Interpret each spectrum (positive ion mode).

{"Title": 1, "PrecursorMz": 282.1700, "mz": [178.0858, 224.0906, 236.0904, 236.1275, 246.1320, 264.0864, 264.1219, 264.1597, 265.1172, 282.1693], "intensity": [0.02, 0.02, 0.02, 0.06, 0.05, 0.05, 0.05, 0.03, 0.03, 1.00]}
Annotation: Likely formula C15H23NO4 ([M+H]+, ion C15H24NO4+). tR 2.1 min.
Peak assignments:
m/z 282.1693 C15H24NO4+ precursor
m/z 264.1597 C15H22NO3+
m/z 236.1275 C13H18NO3+
m/z 224.0906 C11H14NO4+
m/z 178.0858 C10H12NO2+

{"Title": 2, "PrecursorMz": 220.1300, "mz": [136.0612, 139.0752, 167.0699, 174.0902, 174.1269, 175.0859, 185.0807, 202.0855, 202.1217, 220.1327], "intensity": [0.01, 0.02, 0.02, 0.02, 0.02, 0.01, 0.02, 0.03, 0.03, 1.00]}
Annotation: Likely formula C13H17NO2 ([M+H]+, ion C13H18NO2+). tR 2.1 min.
Peak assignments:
m/z 220.1327 C13H18NO2+ precursor
m/z 202.1217 C13H16NO+
m/z 174.1269 C12H16N+
m/z 174.0902 C11H12NO+
m/z 139.0752 C8H11O2+

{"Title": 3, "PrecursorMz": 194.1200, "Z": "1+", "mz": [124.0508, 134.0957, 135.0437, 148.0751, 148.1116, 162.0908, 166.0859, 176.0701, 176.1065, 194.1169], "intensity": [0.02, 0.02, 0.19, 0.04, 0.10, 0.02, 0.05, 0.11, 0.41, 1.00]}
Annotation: Likely formula C11H15NO2 ([M+H]+, ion C11H16NO2+). tR 2.1 min.
Peak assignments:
m/z 194.1169 C11H16NO2+ precursor
m/z 176.1065 C11H14NO+
m/z 166.0859 C9H12NO2+
m/z 162.0908 C10H12NO+
m/z 148.1116 C10H14N+
m/z 148.0751 C9H10NO+
m/z 135.0437 C8H7O2+
m/z 134.0957 C9H12N+

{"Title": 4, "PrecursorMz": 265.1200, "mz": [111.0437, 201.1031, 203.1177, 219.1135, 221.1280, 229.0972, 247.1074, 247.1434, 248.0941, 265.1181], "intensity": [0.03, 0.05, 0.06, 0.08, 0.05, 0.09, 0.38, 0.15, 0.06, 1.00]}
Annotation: Precursor loses NH3 to 248.0941, CH2O2 to 219.1135, CH2O2 + H2O to 201.1031. Fragments with one fitting formula: 111.0437 C6H7O2+. No formula scored well. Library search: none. tR 2.2 min.

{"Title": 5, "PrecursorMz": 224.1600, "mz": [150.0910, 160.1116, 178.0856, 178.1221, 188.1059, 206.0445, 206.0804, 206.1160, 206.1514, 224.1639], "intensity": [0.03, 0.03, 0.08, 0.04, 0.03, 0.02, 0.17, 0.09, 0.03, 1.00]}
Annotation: No formula scored well. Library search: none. tR 2.2 min.

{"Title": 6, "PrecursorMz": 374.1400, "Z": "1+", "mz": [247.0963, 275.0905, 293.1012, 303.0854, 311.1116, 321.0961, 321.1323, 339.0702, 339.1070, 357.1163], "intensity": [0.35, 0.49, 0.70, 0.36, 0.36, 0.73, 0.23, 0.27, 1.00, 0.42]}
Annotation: Likely calcium adduct ion: CaC16H29NO4Cl+. tR 2.2 min.

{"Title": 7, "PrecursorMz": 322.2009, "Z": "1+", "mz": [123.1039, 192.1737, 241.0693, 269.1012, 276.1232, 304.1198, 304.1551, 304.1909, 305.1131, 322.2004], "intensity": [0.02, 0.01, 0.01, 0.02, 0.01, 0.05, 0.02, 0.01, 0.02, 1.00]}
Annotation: Ion formula probably C18H28NO4+. tR 2.2 min.

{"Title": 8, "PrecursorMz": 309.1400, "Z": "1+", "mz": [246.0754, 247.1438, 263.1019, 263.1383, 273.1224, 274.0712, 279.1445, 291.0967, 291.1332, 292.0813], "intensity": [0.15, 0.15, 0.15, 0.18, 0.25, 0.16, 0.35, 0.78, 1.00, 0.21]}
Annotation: No formula scored well. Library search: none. tR 2.2 min.
